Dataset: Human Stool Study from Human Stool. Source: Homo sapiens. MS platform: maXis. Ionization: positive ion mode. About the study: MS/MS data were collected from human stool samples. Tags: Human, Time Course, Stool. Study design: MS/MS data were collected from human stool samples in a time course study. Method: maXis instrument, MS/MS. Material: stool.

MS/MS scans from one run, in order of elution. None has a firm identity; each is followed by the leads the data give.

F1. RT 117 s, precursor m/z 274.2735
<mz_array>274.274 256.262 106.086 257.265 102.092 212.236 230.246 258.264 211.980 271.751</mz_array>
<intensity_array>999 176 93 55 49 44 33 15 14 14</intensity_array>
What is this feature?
Ion formula probably C16H36NO2+.
Annotated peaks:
  102.092 = C5H12NO+
  106.086 = C4H12NO2+
  212.236 = C14H30N+
  230.246 = C14H32NO+
  256.262 = C16H34NO+
  274.274 = C16H36NO2+ precursor
Structure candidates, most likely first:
  Palmitic acid, CCCCCCCCCCCCCCCC(=O)O as [M+NH4]+ 0.25
  Lauryldiethanolamine, CCCCCCCCCCCCN(CCO)CCO as [M+H]+ 0.10
  other 0.65

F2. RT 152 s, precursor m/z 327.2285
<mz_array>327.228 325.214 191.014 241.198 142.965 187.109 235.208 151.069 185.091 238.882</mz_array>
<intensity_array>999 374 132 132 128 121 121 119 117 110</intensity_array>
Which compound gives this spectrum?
Ion formula probably C20H32NaO2+. This ion alone may not settle the call.

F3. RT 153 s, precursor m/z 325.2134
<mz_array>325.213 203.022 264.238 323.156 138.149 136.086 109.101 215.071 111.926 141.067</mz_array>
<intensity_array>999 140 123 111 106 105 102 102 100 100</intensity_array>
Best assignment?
Composition C20H30NaO2+; not identified further. This ion alone may not settle the call.

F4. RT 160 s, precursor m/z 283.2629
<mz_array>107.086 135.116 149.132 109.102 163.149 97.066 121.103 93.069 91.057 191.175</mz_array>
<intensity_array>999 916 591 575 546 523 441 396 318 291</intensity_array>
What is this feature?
Composition C18H35O2+; not identified further. A better scan would help confirm this.
Annotated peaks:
  93.069 = C7H9+
  97.066 = C6H9O+
  107.086 = C8H11+
  109.102 = C8H13+
  121.103 = C9H13+
  135.116 = C10H15+
  149.132 = C11H17+

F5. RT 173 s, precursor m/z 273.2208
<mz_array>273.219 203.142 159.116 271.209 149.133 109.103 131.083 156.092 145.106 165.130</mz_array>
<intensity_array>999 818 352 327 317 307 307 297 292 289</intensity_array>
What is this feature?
Ion formula probably C19H29O+. Some main peaks are unassigned, so the spectrum may be mixed.

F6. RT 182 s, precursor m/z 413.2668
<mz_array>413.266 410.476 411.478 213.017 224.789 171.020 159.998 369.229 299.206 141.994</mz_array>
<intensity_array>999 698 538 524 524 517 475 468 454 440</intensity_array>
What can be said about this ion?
Ion formula probably C24H38NaO4+. This ion alone may not settle the call.

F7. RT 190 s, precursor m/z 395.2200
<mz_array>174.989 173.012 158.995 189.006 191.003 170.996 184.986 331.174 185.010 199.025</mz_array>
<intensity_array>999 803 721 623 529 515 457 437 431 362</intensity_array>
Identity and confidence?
Likely metal adduct ion. A better scan would help confirm this.

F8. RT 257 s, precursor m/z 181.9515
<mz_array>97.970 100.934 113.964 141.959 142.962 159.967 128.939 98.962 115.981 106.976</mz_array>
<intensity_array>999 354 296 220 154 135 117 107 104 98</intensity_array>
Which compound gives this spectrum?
Likely inorganic or metal-containing ion.

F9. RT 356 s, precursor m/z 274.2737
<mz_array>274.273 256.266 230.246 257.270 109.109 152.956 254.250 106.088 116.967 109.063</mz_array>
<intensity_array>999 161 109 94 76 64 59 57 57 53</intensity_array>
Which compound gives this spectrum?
Ion formula probably C16H36NO2+.

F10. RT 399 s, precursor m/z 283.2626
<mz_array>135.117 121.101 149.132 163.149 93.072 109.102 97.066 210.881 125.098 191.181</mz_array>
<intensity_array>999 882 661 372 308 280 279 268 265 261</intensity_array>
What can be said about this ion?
Composition C18H35O2+; not identified further. A better scan would help confirm this. Some main peaks are unassigned, so the spectrum may be mixed.

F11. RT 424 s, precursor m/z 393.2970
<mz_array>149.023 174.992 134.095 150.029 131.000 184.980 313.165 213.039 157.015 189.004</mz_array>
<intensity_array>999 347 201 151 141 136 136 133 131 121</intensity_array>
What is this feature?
Ion formula probably C22H42NaO4+. A better scan would help confirm this. Some main peaks are unassigned, so the spectrum may be mixed.

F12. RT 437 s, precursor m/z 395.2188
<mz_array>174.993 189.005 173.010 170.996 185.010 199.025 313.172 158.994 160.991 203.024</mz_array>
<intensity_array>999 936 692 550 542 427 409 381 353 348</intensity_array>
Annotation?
Formula candidates: C17H35N2O6S+ 0.09.

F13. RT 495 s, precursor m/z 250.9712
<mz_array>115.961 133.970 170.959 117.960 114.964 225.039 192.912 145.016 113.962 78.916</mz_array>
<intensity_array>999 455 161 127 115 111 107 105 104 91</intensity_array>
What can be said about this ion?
Formula candidates: C7H8ClN2O2S2+ 0.13.

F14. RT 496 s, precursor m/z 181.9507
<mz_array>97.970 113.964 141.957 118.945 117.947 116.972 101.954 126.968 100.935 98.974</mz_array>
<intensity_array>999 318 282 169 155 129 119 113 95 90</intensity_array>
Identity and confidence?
Likely inorganic or metal-containing ion.

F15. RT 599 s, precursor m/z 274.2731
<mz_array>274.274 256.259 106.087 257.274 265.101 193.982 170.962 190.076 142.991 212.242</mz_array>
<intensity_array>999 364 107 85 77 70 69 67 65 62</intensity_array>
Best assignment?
Ion formula probably C16H36NO2+.

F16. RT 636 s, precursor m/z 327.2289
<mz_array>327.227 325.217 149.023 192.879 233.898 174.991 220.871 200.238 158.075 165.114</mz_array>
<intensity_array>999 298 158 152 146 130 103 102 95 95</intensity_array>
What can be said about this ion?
Ion formula probably C20H32NaO2+. This ion alone may not settle the call.

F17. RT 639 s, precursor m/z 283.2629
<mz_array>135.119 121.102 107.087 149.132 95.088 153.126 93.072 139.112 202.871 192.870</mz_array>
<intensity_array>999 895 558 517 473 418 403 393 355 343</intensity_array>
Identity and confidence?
Composition C18H35O2+; not identified further. Some main peaks are unassigned, so the spectrum may be mixed.

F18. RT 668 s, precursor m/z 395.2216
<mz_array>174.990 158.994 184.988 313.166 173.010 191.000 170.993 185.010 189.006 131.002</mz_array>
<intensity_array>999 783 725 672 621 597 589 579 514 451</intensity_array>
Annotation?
Likely metal adduct ion. A better scan would help confirm this.

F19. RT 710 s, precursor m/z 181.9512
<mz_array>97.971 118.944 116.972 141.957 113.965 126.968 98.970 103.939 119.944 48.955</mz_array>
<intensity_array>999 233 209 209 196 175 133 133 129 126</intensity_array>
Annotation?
Likely inorganic or metal-containing ion. A better scan would help confirm this.

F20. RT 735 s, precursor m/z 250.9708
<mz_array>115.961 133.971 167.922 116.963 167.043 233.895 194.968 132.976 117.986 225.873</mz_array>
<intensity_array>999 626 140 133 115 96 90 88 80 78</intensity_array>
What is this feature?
Formula candidates: C7H8ClN2O2S2+ 0.19.

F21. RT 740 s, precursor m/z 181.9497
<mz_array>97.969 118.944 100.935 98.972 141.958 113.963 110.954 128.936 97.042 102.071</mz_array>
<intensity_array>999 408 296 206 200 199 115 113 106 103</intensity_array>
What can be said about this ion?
Likely inorganic or metal-containing ion.

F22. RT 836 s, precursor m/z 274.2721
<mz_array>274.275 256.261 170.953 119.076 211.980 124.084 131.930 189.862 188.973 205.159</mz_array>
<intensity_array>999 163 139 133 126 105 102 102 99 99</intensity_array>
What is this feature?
Ion formula probably C16H36NO2+. A better scan would help confirm this.

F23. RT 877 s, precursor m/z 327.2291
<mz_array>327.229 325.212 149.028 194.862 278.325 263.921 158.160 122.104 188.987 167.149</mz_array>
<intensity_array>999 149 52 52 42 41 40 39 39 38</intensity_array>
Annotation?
Ion formula probably C20H32NaO2+. This ion alone may not settle the call.

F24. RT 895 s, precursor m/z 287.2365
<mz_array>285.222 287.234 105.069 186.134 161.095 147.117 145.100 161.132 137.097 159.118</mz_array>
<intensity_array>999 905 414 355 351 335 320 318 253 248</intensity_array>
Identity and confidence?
Ion formula probably C20H31O+.

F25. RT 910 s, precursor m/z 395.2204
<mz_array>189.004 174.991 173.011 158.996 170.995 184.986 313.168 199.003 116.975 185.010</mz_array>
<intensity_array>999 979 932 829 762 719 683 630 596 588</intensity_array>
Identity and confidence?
Likely metal adduct ion. A better scan would help confirm this.

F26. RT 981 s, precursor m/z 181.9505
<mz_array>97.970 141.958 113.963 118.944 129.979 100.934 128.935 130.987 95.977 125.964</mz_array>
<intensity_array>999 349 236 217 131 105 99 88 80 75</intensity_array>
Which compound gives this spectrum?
Likely inorganic or metal-containing ion.

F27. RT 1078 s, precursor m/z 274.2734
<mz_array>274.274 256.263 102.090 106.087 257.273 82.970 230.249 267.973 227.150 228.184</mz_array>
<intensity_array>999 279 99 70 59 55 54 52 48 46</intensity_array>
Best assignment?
Ion formula probably C16H36NO2+.

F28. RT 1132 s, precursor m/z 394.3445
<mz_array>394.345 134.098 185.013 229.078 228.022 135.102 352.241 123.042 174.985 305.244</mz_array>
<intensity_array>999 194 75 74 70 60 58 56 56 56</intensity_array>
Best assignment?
Ion formula probably C28H44N+. A better scan would help confirm this.

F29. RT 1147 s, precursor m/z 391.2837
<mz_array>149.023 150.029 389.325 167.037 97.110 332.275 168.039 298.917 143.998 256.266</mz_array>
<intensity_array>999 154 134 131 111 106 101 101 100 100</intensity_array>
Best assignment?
Ion formula probably C24H39O4+. Class: Benzene and substituted derivatives.
Annotated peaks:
  149.023 = C8H5O3+

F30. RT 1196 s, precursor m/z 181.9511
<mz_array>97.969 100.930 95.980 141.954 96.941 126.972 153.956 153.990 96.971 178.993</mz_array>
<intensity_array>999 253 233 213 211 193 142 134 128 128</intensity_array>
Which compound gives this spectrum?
Likely inorganic or metal-containing ion. A better scan would help confirm this.
